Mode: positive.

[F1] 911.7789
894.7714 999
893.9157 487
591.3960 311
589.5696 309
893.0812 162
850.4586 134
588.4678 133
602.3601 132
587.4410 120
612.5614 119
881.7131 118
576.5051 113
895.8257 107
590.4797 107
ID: Ion formula probably C57H103N2O6+. This ion alone may not settle the call. tR 1615 s.

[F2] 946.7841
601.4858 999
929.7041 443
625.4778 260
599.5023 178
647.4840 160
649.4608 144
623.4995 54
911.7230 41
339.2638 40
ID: Ion formula probably C61H104NO6+. (p = 0.68). tR 1613 s.
Annotated peaks: 599.5023 C39H67O4+ | 601.4858 C41H63NO2+•

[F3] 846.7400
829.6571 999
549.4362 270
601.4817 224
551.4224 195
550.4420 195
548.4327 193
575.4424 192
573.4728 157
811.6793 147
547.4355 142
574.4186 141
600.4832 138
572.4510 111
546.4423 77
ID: Ion formula probably C53H98NO6+. What was isolated is the M+2 isotope of that ion. tR 1608 s.

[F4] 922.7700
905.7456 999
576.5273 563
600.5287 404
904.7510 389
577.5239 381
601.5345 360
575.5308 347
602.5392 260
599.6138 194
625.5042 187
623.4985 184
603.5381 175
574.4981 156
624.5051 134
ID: A weak lead: HexCer 49:2;O4, C55H105NO10, [M+H-H2O]+. tR 1609 s.

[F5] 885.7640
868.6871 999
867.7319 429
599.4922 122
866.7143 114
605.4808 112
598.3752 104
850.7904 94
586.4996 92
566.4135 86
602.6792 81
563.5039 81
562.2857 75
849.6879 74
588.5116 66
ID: Ion formula probably C55H101N2O6+. This ion alone may not settle the call. tR 1605 s.

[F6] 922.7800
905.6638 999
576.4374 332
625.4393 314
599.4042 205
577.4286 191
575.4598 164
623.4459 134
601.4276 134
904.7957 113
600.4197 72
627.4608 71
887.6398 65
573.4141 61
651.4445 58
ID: Ion formula probably C59H104NO6+. A better scan would help confirm this. Much of the strong signal is not assigned to this ion. tR 1616 s.

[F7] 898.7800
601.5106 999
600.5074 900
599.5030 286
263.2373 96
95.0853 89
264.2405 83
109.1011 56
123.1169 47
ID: Ion formula probably C57H104NO6+. A better scan would help confirm this. tR 1607 s.

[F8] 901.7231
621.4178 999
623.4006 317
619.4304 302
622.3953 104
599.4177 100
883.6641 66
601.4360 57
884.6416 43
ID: Composition C57H98NaO6+; not identified further. A better scan would help confirm this. tR 1611 s.

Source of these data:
Mass spectrometer: LTQ Velos ETD
Preparation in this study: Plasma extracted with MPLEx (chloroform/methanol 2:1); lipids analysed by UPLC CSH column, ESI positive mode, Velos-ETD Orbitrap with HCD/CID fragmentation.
Method: LC-MS/MS lipidomics, positive mode
Run type: pooled QC
Title: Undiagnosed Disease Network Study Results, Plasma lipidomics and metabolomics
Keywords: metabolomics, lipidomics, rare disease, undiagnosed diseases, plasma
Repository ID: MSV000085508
